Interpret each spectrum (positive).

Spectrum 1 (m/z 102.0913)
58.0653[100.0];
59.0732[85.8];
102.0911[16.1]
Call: [M]+ of C5H12NO; probably Glycine betaine aldehyde, C[N+](C)(C)CC=O or a near isomer. (p = 0.81). It comes off at 20.3 min.
Annotated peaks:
58.0653 C3H8N+
102.0911 C5H12NO+ precursor
Chance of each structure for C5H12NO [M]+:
46% Glycine betaine aldehyde, C[N+](C)(C)CC=O
54% other

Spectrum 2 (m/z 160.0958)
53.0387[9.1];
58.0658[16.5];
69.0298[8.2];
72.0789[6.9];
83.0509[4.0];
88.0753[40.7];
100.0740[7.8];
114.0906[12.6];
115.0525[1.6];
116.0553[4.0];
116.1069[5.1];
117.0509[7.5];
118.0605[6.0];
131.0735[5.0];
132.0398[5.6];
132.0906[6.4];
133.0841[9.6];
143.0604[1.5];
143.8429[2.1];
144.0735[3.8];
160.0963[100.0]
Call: Likely formula C7H13NO3 ([M+H]+, ion C7H14NO3+). A better scan would help confirm this. (p = 0.75). It comes off at 20.4 min.
Annotated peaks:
53.0387 C4H5+
58.0658 C3H8N+
88.0753 C4H10NO+
114.0906 C6H12NO+
116.1069 C6H14NO+
160.0963 C7H14NO3+ precursor

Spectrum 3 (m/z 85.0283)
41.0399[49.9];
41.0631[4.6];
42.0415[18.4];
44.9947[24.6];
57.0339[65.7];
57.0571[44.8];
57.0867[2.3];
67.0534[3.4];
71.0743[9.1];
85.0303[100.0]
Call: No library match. No confident formula. Mass differences fit CO to 57.0339. Low-mass fragments fit 57.0339 C3H5O+. It comes off at 20.4 min.

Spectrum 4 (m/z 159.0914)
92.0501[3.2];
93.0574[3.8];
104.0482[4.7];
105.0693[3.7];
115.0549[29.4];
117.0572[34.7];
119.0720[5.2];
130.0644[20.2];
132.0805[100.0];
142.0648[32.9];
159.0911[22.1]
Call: Likely formula C10H10N2 ([M+H]+, ion C10H11N2+). (p = 0.80). It comes off at 20.6 min.
Annotated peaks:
115.0549 C9H7+
117.0572 C8H7N+•
130.0644 C9H8N+
132.0805 C9H10N+
142.0648 C10H8N+
159.0911 C10H11N2+ precursor
Chance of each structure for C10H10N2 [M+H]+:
15% 1,2,3,4-tetrahydropyrrolo[2,3-b]indole, c1ccc2c3c([nH]c2c1)NCC3
85% other

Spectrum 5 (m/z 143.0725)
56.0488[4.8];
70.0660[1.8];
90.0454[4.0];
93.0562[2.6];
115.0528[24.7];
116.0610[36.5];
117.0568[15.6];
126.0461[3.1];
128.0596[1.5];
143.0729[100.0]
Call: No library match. No confident formula. Mass differences fit HCN to 116.0610. It comes off at 20.6 min.

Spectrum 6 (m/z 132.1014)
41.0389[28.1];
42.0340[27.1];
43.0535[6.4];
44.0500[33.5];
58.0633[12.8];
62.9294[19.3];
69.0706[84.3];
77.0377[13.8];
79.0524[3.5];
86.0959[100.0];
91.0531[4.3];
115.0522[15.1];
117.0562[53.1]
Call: [M+H]+ of C6H13NO2; probably Leucine, CC(C)CC(N)C(=O)O or a near isomer. Likely class: Carboxylic acids and derivatives. (p = 0.76). It comes off at 20.8 min.
Annotated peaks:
41.0389 C3H5+
42.0340 C2H4N+
43.0535 C3H7+
44.0500 C2H6N+
69.0706 C5H9+
86.0959 C5H12N+
Chance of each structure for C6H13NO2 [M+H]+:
76% Leucine, CC(C)CC(N)C(=O)O
24% other

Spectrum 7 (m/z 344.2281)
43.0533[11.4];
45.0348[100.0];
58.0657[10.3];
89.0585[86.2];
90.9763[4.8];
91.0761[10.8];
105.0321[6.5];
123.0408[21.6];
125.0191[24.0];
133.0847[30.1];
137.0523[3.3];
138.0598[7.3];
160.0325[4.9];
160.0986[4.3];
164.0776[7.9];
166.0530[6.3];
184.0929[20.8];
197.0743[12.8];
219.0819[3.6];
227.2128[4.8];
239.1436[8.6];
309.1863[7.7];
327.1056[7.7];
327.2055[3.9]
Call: The ion is C14H34NO8+. A better scan would help confirm this. It comes off at 20.9 min.

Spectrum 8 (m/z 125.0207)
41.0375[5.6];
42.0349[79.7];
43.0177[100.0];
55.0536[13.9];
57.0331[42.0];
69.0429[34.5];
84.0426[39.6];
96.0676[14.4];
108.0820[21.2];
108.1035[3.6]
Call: Best ion formula, uncertain: C4H6NaO3+. It comes off at 20.9 min.

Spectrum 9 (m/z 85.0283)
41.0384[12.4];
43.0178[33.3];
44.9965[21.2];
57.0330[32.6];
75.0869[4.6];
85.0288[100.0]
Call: The ion is C4H5O2+. A better scan would help confirm this. (p = 0.95). It comes off at 20.9 min.
Annotated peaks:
41.0384 C3H5+
43.0178 C2H3O+
44.9965 CHO2+
57.0330 C3H5O+
85.0288 C4H5O2+ precursor

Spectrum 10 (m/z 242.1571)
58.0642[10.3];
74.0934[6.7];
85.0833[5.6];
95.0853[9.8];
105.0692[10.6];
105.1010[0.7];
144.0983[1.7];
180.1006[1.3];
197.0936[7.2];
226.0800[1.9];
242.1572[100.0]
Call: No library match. No confident formula. Low-mass fragments fit 95.0853 C7H11+. It comes off at 21.6 min.

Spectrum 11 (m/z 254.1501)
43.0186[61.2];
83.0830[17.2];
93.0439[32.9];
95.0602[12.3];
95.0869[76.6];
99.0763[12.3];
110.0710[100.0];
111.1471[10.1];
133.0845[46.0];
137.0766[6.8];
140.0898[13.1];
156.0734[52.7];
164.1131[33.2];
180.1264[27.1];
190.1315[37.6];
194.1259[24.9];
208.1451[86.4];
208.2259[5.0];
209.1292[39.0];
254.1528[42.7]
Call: Tentatively 2-(hexanoylamino)-3-(1H-imidazol-5-yl)propanoic acid, CCCCCC(=O)NC(Cc1cnc[nH]1)C(=O)O or a related isomer (C12H19N3O3, [M+H]+). (p = 0.51). It comes off at 22.1 min.
Annotated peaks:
43.0186 C2H3O+
93.0439 C5H5N2+
95.0602 C5H7N2+
110.0710 C5H8N3+
180.1264 C10H16N2O+•
208.1451 C11H18N3O+
Chance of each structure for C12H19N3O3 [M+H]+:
9% CC(C)CCC(=O)NC(Cc1cnc[nH]1)C(=O)O (in silico)
6% 2-(hexanoylamino)-3-(1H-imidazol-5-yl)propanoic acid, CCCCCC(=O)NC(Cc1cnc[nH]1)C(=O)O
4% CC(C)C(C)C(=O)NC(Cc1cnc[nH]1)C(=O)O
3% 2-(2-ethylbutanoylamino)-3-(1H-imidazol-5-yl)propanoic acid, CCC(CC)C(=O)NC(Cc1cnc[nH]1)C(=O)O
3% CCC(C)CC(=O)NC(Cc1cnc[nH]1)C(=O)O (in silico)
75% other

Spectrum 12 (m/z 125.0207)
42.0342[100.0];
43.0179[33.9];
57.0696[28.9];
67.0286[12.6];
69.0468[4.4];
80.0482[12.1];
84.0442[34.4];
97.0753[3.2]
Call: Best ion formula, uncertain: C4H6NaO3+. Some main peaks are unassigned, so the spectrum may be mixed. It comes off at 22.5 min.

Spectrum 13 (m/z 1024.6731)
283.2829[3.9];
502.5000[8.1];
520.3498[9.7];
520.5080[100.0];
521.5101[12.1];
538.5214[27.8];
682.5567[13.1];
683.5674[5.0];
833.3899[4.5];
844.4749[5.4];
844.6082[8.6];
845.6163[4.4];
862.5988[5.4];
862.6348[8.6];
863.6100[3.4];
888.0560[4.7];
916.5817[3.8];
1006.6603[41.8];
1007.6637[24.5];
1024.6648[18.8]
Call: Best ion formula, uncertain: C52H98NO18+. A better scan would help confirm this. Some main peaks are unassigned, so the spectrum may be mixed. It comes off at 22.6 min.

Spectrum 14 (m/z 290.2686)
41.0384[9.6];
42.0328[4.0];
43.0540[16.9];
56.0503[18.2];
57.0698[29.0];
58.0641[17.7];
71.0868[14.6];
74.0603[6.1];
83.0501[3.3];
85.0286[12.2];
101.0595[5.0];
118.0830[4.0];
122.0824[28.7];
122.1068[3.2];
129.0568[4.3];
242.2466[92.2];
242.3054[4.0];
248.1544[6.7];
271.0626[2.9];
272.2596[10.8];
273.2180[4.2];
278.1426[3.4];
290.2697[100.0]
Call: The ion is C16H36NO3+. A better scan would help confirm this. (p = 0.94). It comes off at 22.7 min.
Annotated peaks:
41.0384 C3H5+
42.0328 C2H4N+
43.0540 C3H7+
56.0503 C3H6N+
57.0698 C4H9+
58.0641 C3H8N+
74.0603 C3H8NO+
85.0286 C4H5O2+
101.0595 C5H9O2+
242.2466 C15H32NO+
290.2697 C16H36NO3+ precursor

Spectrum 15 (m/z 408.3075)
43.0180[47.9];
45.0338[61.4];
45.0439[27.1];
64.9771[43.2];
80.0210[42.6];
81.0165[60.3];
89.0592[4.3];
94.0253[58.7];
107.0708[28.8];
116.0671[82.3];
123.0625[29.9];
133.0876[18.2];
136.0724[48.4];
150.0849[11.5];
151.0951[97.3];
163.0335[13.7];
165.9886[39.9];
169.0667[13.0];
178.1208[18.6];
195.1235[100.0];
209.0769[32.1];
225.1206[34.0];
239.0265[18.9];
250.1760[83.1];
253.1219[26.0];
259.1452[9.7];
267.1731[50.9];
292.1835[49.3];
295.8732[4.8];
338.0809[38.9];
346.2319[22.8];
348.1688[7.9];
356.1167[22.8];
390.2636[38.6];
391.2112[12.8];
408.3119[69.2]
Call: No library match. No confident formula. Low-mass fragments fit 45.0338 C2H5O+, 43.0180 C2H3O+. It comes off at 22.8 min.

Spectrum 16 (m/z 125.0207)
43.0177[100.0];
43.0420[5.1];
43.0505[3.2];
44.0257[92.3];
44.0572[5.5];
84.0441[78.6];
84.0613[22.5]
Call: Best ion formula, uncertain: C4H6NaO3+. A better scan would help confirm this. (p = 0.83). It comes off at 23.6 min.
Annotated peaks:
43.0177 C2H3O+
Chance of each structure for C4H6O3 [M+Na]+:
14% Acetoacetic acid, CC(=O)CC(=O)O
3% Acetic anhydride, CC(=O)OC(C)=O
3% Methyl pyruvate, COC(=O)C(C)=O
80% other

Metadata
Sample origin: Homo sapiens
Acquired on: 6545 Q-TOF LC/MS
Run details: dose: 10 uL injection
Title: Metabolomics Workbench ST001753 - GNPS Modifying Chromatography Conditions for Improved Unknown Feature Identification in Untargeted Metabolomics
